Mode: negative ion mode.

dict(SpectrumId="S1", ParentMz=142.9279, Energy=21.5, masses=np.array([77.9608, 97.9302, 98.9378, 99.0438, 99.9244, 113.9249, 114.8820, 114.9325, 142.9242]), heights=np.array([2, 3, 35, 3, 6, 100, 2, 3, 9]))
Reads as inorganic or metal-containing ion. Confidence 0.80. Retention 87 s.

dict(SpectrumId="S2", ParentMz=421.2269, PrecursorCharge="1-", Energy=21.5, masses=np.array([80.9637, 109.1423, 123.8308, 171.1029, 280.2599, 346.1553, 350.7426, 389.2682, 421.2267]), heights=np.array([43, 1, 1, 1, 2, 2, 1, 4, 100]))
Ion formula C20H37O7S-; adduct and structure open. This scan alone may not settle the call. Retention 94 s.

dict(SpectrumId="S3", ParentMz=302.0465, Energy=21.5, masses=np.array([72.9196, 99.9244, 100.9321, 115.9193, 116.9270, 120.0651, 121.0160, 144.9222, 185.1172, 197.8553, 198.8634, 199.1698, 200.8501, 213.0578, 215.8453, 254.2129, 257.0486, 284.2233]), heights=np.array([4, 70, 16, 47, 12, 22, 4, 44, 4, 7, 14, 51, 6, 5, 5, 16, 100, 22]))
Reads as inorganic or metal-containing ion. Confidence 0.80. Retention 92 s.

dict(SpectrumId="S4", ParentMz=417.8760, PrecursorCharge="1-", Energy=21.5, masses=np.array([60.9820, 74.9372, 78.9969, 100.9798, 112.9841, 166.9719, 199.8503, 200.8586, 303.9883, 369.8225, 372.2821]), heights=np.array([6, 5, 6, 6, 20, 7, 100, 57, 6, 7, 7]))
Reads as inorganic or metal-containing ion. This scan alone may not settle the call. Confidence 0.78. Retention 87 s.

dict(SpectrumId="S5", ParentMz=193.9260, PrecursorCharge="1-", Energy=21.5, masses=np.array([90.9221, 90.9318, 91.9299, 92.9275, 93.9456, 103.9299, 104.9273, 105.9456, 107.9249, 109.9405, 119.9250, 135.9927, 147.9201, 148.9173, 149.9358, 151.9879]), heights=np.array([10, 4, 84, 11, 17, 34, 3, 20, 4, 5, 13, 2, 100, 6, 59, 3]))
Reads as inorganic or metal-containing ion. Confidence 0.80. Retention 90 s.

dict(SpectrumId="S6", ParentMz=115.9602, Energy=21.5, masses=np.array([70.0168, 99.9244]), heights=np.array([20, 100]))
Reads as inorganic or metal-containing ion. This scan alone may not settle the call. Confidence 0.78. The spectrum may be mixed. Retention 94 s.

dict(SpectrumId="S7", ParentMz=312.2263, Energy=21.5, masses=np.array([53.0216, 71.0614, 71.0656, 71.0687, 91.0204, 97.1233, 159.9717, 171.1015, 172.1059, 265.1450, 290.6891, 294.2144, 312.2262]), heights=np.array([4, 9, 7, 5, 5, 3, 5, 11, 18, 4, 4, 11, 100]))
Ion formula C18H31O4-; adduct and structure open. The selected precursor is its M+1 isotope peak. The spectrum may be mixed. Retention 94 s.

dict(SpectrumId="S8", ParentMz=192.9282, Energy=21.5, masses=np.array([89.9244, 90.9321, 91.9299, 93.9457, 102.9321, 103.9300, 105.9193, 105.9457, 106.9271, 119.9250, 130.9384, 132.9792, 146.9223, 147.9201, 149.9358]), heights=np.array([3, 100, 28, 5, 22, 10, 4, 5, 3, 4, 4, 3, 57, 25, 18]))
Reads as inorganic or metal-containing ion. Confidence 0.80. Retention 91 s.

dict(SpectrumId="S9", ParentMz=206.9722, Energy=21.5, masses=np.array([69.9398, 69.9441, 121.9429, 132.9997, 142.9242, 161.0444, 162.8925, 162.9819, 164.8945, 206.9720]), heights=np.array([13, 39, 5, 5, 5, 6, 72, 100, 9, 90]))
Reads as inorganic or metal-containing ion. Confidence 0.80. The spectrum may be mixed. Retention 88 s.

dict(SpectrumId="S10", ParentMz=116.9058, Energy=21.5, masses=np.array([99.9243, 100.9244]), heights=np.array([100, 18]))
Reads as inorganic or metal-containing ion. This scan alone may not settle the call. Confidence 0.78. The spectrum may be mixed. Retention 89 s.

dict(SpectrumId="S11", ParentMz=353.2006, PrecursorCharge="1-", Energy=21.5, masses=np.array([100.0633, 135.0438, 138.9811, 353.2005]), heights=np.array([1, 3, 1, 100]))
Best ion formula, uncertain: C16H33O6S-. This ion alone may not settle the call. Retention 93 s.

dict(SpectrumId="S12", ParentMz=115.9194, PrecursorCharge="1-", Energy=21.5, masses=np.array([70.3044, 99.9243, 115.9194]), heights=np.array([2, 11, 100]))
Reads as inorganic or metal-containing ion. This scan alone may not settle the call. Confidence 0.78. Retention 88 s.

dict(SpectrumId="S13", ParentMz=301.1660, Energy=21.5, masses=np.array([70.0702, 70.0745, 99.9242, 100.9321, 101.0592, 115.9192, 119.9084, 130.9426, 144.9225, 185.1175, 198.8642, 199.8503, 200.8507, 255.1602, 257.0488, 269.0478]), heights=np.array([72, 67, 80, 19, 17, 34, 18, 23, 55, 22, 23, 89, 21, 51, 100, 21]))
Ion formula C15H25O6-; adduct and structure open. This scan alone may not settle the call. Some main peaks are unassigned, so the spectrum may be mixed. Retention 88 s.

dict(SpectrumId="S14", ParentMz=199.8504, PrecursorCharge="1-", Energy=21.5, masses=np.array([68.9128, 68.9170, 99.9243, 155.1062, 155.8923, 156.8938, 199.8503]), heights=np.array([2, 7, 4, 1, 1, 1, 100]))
Reads as inorganic or metal-containing ion. Confidence 0.65. Retention 87 s.

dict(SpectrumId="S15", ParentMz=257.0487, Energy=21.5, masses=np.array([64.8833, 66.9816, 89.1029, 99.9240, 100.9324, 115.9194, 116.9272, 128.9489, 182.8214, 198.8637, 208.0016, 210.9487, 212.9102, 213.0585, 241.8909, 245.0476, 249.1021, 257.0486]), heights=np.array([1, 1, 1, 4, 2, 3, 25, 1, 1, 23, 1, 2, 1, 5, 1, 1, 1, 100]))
Reads as inorganic or metal-containing ion. Confidence 0.80. Retention 92 s.

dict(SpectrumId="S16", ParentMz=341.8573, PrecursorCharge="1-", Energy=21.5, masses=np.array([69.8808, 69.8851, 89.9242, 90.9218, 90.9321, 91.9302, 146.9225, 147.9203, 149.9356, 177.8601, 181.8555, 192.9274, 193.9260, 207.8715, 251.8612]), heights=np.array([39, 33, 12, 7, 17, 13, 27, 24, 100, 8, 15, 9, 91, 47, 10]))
Reads as inorganic or metal-containing ion. Confidence 0.80. Retention 93 s.

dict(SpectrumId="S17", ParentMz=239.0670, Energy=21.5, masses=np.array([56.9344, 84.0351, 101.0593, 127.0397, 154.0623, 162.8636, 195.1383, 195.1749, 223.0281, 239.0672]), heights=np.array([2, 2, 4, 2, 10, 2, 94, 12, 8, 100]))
Ion formula C10H11N2O5-; adduct and structure open. This scan alone may not settle the call. The spectrum may be mixed. Retention 94 s.

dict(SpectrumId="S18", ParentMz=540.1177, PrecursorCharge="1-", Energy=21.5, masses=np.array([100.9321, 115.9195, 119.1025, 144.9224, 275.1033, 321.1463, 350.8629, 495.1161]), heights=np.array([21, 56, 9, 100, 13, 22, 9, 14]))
Reads as inorganic or metal-containing ion. Confidence 0.80. Retention 94 s.

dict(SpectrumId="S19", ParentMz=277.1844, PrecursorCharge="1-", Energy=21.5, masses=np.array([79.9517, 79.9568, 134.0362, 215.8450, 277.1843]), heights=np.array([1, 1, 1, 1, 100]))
Ion formula C14H29O3S-; adduct and structure open. Retention 93 s.

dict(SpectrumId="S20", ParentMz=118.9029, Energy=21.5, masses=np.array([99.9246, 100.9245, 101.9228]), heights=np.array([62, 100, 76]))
Reads as inorganic or metal-containing ion. This scan alone may not settle the call. Confidence 0.78. The spectrum may be mixed. Retention 90 s.

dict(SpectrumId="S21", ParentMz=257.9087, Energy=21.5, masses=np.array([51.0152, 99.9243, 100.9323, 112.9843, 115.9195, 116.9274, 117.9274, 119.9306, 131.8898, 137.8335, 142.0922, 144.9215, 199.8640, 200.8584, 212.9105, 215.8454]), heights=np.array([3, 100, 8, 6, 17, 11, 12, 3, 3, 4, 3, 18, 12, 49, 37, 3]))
Reads as inorganic or metal-containing ion. Confidence 0.80. Retention 94 s.

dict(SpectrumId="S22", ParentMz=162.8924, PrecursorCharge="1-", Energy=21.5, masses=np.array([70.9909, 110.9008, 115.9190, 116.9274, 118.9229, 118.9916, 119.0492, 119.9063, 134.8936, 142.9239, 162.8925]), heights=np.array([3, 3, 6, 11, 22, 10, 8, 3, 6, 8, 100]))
Reads as inorganic or metal-containing ion. Confidence 0.80. Retention 94 s.

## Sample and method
Organism or sample type: Solanum lycopersicum
MS platform: Thermo Q Exactive Plus Orbitrap
Strain: Moneymaker
Material: roots
Extract: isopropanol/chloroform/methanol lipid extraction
Treatment: control (no waterlogging)
Method: C30 reversed phase, negative mode
Sample: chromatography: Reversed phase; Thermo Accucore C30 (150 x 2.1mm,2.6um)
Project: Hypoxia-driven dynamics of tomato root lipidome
